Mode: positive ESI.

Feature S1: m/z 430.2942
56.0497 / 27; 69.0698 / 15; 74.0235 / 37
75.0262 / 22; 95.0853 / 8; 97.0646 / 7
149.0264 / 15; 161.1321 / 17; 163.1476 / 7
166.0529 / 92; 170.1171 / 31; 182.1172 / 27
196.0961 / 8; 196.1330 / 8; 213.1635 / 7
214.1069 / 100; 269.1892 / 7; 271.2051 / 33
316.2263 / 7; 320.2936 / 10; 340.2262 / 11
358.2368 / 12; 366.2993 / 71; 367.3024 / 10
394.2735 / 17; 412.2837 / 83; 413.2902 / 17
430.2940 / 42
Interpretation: [M+H]+ of C26H39NO4; probably CCC(C)c1c(O)c(C(=O)C2C3C(C)CC(C)CC3C=CC2C2(C)OC2C)c(O)n1C or a near isomer. Retention 426 s.
Peaks:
  430.2940 C26H40NO4+ (precursor)
  412.2837 C26H38NO3+ (H2O lost)
  394.2735 C26H36NO2+ (2 H2O lost)
  358.2368 C22H32NO3+ (C4H8O lost)
  340.2262 C22H30NO2+ (C4H10O2 lost)
  316.2263 C20H30NO2+
  271.2051 C19H27O+
  269.1892 C19H25O+
  214.1069 C10H16NO4+
  213.1635 C16H21+
  196.1330 C11H18NO2+
  196.0961 C10H14NO3+
  182.1172 C10H16NO2+
  170.1171 C9H16NO2+
  163.1476 C12H19+
  161.1321 C12H17+
  97.0646 C6H9O+
  95.0853 C7H11+
  74.0235 C2H4NO2+
  69.0698 C5H9+
  56.0497 C3H6N+
Chance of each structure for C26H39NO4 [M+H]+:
  CCC(C)c1c(O)c(C(=O)C2C3C(C)CC(C)CC3C=CC2C2(C)OC2C)c(O)n1C: 37%
  none of these: 63%

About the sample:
Species: Alternaria
Mass spectrometer: Q Exactive
Study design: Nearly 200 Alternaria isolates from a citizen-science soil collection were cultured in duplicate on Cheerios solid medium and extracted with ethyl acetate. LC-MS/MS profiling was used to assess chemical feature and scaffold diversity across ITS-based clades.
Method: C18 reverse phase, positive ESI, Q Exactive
Time: 3 weeks
Extract: ethyl acetate
Material: fungal culture extract
Study: Chemical and Genetic Fungal Diversity
Repository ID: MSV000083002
